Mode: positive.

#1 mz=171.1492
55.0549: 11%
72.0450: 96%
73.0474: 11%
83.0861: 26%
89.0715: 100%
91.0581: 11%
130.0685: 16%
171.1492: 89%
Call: Assigned ions: 89.0715 C3H9N2O+, 83.0861 C6H11+, 72.0450 C3H6NO+. Likely formula C9H18N2O ([M+H]+, ion C9H19N2O+). Confidence 0.89. Elutes at 952 s.
Ranked candidates for C9H18N2O [M+H]+: 3-Cyclohexyl-1,1-dimethylurea, CN(C)C(=O)NC1CCCCC1 0.15; none of these 0.85

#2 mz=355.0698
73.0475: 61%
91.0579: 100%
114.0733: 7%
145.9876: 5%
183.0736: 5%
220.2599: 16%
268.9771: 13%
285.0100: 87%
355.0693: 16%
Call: Reads as siloxane background ion. Confidence 0.95. Elutes at 952 s.

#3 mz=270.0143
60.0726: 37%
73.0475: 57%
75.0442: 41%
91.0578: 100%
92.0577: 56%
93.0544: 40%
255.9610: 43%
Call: Reads as siloxane background ion. This scan alone may not settle the call. Confidence 0.93. Elutes at 952 s.

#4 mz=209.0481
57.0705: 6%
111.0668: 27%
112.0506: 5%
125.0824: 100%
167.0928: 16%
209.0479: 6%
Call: Fragments with one fitting formula: 111.0668 C4H7N4+, 57.0705 C4H9+. Elutes at 953 s.

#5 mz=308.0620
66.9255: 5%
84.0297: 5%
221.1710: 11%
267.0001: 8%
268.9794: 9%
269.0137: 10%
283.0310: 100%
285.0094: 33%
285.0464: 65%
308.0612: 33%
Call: Reads as metal adduct ion. Confidence 0.62. Elutes at 953 s.

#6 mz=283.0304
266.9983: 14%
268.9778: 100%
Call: Reads as inorganic or metal-containing ion. Confidence 0.80. Elutes at 954 s.

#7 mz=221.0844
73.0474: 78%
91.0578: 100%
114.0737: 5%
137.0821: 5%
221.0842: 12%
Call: Reads as metal adduct ion. Confidence 0.97. Elutes at 955 s.

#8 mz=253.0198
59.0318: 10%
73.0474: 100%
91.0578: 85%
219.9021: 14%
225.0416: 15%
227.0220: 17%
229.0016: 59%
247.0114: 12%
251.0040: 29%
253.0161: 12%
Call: Probably not a sample metabolite as such: iron adduct ion, FeC7H17O4S+. Confidence 0.92. Elutes at 955 s.

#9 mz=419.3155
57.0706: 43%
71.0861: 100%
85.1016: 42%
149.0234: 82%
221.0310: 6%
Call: Peaks explained: 149.0234 C8H5O3+, 71.0861 C5H11+. Likely formula C26H42O4 ([M+H]+, ion C26H43O4+). Likely class: Benzene and substituted derivatives. Confidence 0.98. Elutes at 956 s.
Ranked candidates for C26H42O4 [M+H]+: Diisononyl phthalate, CC(C)CCCCCCOC(=O)c1ccccc1C(=O)OCCCCCCC(C)C 0.30; Bis(3,5,5-trimethylhexyl) phthalate, CC(CCOC(=O)c1ccccc1C(=O)OCCC(C)CC(C)(C)C)CC(C)(C)C 0.05; bis(2,4-dimethylheptyl) benzene-1,2-dicarboxylate, CCCC(C)CC(C)COC(=O)c1ccccc1C(=O)OCC(C)CC(C)CCC 0.03; none of these 0.62

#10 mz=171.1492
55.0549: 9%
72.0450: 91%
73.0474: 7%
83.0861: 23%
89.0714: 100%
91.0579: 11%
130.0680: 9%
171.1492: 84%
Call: Assigned ions: 89.0714 C3H9N2O+, 83.0861 C6H11+, 72.0450 C3H6NO+. Likely formula C9H18N2O ([M+H]+, ion C9H19N2O+). Confidence 0.89. Elutes at 958 s.
Ranked candidates for C9H18N2O [M+H]+: 3-Cyclohexyl-1,1-dimethylurea, CN(C)C(=O)NC1CCCCC1 0.15; none of these 0.85

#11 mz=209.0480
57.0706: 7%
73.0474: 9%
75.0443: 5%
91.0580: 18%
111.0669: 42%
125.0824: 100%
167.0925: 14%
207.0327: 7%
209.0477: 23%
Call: Fragments with one fitting formula: 111.0669 C4H7N4+. Elutes at 958 s.

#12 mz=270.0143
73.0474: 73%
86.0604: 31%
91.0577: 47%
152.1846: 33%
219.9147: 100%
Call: Reads as siloxane background ion. This scan alone may not settle the call. Confidence 0.93. Elutes at 958 s.

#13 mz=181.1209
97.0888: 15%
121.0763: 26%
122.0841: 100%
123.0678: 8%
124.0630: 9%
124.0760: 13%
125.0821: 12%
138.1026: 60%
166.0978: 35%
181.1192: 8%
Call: Fragments with one fitting formula: 166.0978 C8H12N3O+, 138.1026 C7H12N3+, 121.0763 C7H9N2+. Elutes at 959 s.

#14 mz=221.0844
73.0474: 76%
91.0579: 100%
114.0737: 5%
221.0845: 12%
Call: Reads as metal adduct ion. Confidence 0.97. Elutes at 960 s.

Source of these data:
Source: Ulva
Acquired on: Q Exactive HF
Preparation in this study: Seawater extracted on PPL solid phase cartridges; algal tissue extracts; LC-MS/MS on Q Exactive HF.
Setting: kelp forest site 2
Material: algal tissue extract
Dataset: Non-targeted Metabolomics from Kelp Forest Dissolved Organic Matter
